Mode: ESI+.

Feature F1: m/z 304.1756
very strong: m/z 113.060 [C6H9O2+]
medium: m/z 286.180, 259.152, 258.149, 170.081 [C8H12NO3+], 161.132 [C12H17+], 149.132 [C11H17+], 144.065, 135.117 [C10H15+], 98.024
weak: m/z 286.144, 260.159, 224.128, 156.065, 152.070, 138.055, 121.101, 114.063, 107.085, 105.070, 100.039, 69.034
[M+NH4]+ of C14H22O6; best candidate, uncertain: C=C(C)C(=O)OCCOCCOCCOC(=O)C(=C)C. It comes off at 7.5 min.
Possible structures for C14H22O6 [M+NH4]+ (probability): C=C(C)C(=O)OCCOCCOCCOC(=O)C(=C)C: 60%; not listed: 40%

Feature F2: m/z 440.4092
very strong: m/z 440.409 [C27H54NO3+ precursor], 340.321 [C21H42NO2+]
strong: m/z 283.263 [C18H35O2+], 201.164 [C15H21+], 102.091 [C5H12NO+], 62.060 [C2H8NO+]
medium: m/z 400.248, 382.237, 341.324, 300.289 [C18H38NO2+], 284.266, 196.097, 123.117 [C9H15+], 85.065 [C5H9O+]
weak: m/z 332.185, 178.086, 145.101 [C11H13+], 105.070, 84.081 [C5H10N+], 83.085, 81.070 [C6H9+], 57.070 [C4H9+]
Best ion formula, uncertain: C27H54NO3+. It comes off at 7.5 min.
Possible structures for C27H53NO3 [M+H]+ (probability): CCCCCCCCCCCCCCCC(=O)OCCN1C(C)(C)CC(O)CC1(C)C (in silico): 14%; not listed: 86%

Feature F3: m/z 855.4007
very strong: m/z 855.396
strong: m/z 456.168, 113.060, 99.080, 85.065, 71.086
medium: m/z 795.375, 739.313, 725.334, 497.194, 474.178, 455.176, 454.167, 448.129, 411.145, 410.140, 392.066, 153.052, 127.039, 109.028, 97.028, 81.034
Low-mass fragments fit 127.039 C6H7O3+, 113.060 C6H9O2+, 109.028 C6H5O2+, 99.080 C6H11O+, 97.028 C5H5O2+, 85.065 C5H9O+, 81.034 C5H5O+, 71.086 C5H11+. It comes off at 7.5 min.

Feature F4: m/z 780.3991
very strong: m/z 109.028 [C6H5O2+], 99.080 [C6H11O+]
strong: m/z 169.049 [C8H9O4+], 127.039 [C6H7O3+], 97.028 [C5H5O2+], 71.086 [C5H11+]
medium: m/z 597.485, 285.133 [C14H21O6+], 187.060 [C8H11O5+], 184.073, 146.982, 139.039 [C7H7O3+], 86.096, 81.033 [C5H5O+]
weak: m/z 721.477, 229.071, 225.112, 110.032, 69.034
Best ion formula, uncertain: C36H62NO17+. It comes off at 7.5 min.

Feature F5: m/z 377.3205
very strong: m/z 377.319 [C28H41+ precursor], 69.070 [C5H9+]
strong: m/z 252.186, 251.179 [C19H23+], 203.179 [C15H23+], 159.117 [C12H15+], 157.101 [C12H13+], 127.075, 83.085 [C6H11+], 81.070 [C6H9+], 57.070 [C4H9+]
medium: m/z 293.226 [C22H29+ (C6H12 lost)], 253.195 [C19H25+], 250.168, 187.096, 183.117 [C14H15+], 155.070, 125.132 [C9H17+], 121.101, 109.101 [C8H13+], 95.086 [C7H11+], 95.049
Ion C28H41+, likely [M+H-2H2O]+ of C28H44O2; structure open. Likely class: Steroids and steroid derivatives. It comes off at 7.5 min.
Possible structures for C28H44O2 [M+H-2H2O]+ (probability): 5,6-Epoxyergosterol, CC(C)C(C)C=CC(C)C1CCC2C3=CC4OC45CC(O)CCC5(C)C3CCC21C: 20%; CC(C)C(C)C=CC(C)C1CCC2C3=CCC4(O)CC(O)CCC4(C)C3=CCC21C (in silico): 4%; CC(C)C(C)C=CC(C)C1CCC2C3=CC(O)C4=CC(O)CCC4(C)C3CCC21C (in silico): 4%; not listed: 72%

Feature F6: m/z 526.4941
very strong: m/z 526.494 [C31H64N3O3+ precursor], 184.170 [C11H22NO+]
strong: m/z 156.138 [C9H18NO+]
medium: m/z 200.164 [C11H22NO2+]
weak: m/z 509.468 [C31H61N2O3+ (NH3 lost)], 508.485, 354.336, 326.305 [C20H40NO2+], 185.173, 170.154 [C10H20NO+], 157.142, 127.112 [C8H15O+], 89.060, 72.081, 69.070, 57.070
Best ion formula, uncertain: C31H64N3O3+. This scan alone may not settle the call. It comes off at 7.5 min.

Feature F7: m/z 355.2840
very strong: m/z 337.273 [C21H37O3+ (H2O lost)], 263.237 [C18H31O+ (C3H8O3 lost)], 245.226 [C18H29+], 109.101 [C8H13+], 95.086 [C7H11+], 81.070 [C6H9+], 67.054 [C5H7+]
strong: m/z 175.148 [C13H19+], 163.148 [C12H19+], 161.132 [C12H17+], 149.132 [C11H17+], 147.117 [C11H15+], 137.132 [C10H17+], 135.117 [C10H15+], 133.101 [C10H13+], 123.117 [C9H15+], 121.101, 107.086 [C8H11+], 97.101 [C7H13+], 93.070 [C7H9+], 83.085 [C6H11+], 69.070 [C5H9+]
Ion C21H39O4+, likely [M+H]+ of C21H38O4; structure open. It comes off at 7.5 min.

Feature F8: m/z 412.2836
very strong: m/z 412.285 [C26H38NO3+ precursor], 214.107, 182.118 [C10H16NO2+]
strong: m/z 394.275 [C26H36NO2+ (H2O lost)], 213.164 [C16H21+], 170.117 [C9H16NO2+]
medium: m/z 384.292, 271.206 [C19H27O+], 231.174 [C16H23O+], 225.164 [C17H21+], 224.164 [C13H22NO2+], 217.195 [C16H25+], 201.164 [C15H21+], 196.133 [C11H18NO2+], 196.097 [C10H14NO3+], 164.070 [C9H10NO2+], 143.085 [C11H11+], 109.101 [C8H13+], 107.085 [C8H11+], 95.086 [C7H11+], 81.070 [C6H9+], 69.070 [C5H9+]
The ion is C26H38NO3+. Likely class: Prenol lipids. It comes off at 7.5 min.

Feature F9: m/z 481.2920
very strong: m/z 481.292 [C28H42NaO5+ precursor]
strong: m/z 355.224 [C21H32NaO3+]
medium: m/z 356.227
weak: m/z 396.251
Ion C28H42NaO5+, likely [M+Na]+ of C28H42O5; structure open. Likely class: Prenol lipids. It comes off at 7.5 min.
Possible structures for C28H42O5 [M+Na]+ (probability): Chaxine B, CC(C)C(C)C=CC(C)C1CCC2C(=CC(=O)OC3(C)CCC(O)CC3=O)C(=O)CCC21C: 30%; CC(C)C(C)C=CC(C)C1CCC2C(=CC(=O)OC3CCC(C)(O)C(=O)C3)C(=O)CCC21C: 5%; not listed: 65%

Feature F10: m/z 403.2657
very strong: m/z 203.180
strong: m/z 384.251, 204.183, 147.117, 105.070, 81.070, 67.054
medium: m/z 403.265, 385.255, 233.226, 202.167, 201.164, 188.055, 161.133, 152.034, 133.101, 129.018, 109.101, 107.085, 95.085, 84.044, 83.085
Low-mass fragments fit 161.133 C12H17+, 147.117 C11H15+, 133.101 C10H13+, 129.018 C5H5O4+, 109.101 C8H13+, 107.085 C8H11+, 105.070 C8H9+, 95.085 C7H11+, 84.044 C4H6NO+, 83.085 C6H11+, 81.070 C6H9+, 67.054 C5H7+. It comes off at 7.6 min.

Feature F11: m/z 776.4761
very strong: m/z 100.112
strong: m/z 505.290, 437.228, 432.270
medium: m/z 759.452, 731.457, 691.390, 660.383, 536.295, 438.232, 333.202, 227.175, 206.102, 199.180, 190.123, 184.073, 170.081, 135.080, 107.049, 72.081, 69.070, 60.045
Low-mass fragments fit 135.080 C9H11O+, 107.049 C7H7O+, 100.112 C6H14N+, 60.045 C2H6NO+. It comes off at 7.6 min.

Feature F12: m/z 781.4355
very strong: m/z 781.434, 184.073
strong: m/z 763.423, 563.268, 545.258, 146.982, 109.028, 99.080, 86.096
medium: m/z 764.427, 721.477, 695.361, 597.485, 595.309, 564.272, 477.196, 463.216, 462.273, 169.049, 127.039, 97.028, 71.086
Losses from the precursor: H2O to 763.423. Low-mass fragments fit 169.049 C8H9O4+, 127.039 C6H7O3+, 109.028 C6H5O2+, 99.080 C6H11O+, 97.028 C5H5O2+, 86.096 C5H12N+, 71.086 C5H11+. It comes off at 7.6 min.

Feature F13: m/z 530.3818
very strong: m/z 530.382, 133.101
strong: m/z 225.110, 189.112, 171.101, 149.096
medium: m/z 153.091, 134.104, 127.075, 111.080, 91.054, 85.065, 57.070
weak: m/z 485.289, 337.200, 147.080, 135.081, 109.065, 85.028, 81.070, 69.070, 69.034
Low-mass fragments fit 171.101 C9H15O3+, 153.091 C9H13O2+, 149.096 C10H13O+, 133.101 C10H13+, 127.075 C7H11O2+, 111.080 C7H11O+, 91.054 C7H7+, 85.065 C5H9O+. It comes off at 7.6 min.

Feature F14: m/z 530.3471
very strong: m/z 133.101 [C10H13+]
strong: m/z 189.112 [C9H17O4+], 171.101 [C9H15O3+], 149.096 [C10H13O+]
medium: m/z 485.289 [C29H41O6+ (C2H7N lost)], 337.201 [C19H29O5+], 225.110, 153.091 [C9H13O2+], 134.104, 127.075 [C7H11O2+], 111.080 [C7H11O+], 91.054 [C7H7+], 85.065 [C5H9O+], 57.070 [C4H9+]
weak: m/z 147.080, 125.096, 109.065, 85.028, 81.070, 73.028, 69.070, 69.034
Ion C31H48NO6+, likely [M+NH4]+ of C31H44O6; structure open. Likely class: Benzene and substituted derivatives. It comes off at 7.6 min.

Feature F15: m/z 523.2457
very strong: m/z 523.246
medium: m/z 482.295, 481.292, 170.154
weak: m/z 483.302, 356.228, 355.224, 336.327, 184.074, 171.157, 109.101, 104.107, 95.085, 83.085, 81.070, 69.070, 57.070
The ion is C29H40KO6+. Another ion of the same compound would help confirm this. It comes off at 7.6 min.

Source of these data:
Sample origin: Alternaria
Acquired on: Q Exactive
Study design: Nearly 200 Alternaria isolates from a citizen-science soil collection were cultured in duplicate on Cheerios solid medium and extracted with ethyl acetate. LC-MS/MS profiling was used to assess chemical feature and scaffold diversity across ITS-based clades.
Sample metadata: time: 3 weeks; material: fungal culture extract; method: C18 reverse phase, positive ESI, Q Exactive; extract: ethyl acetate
Dataset: Chemical and Genetic Fungal Diversity
Repository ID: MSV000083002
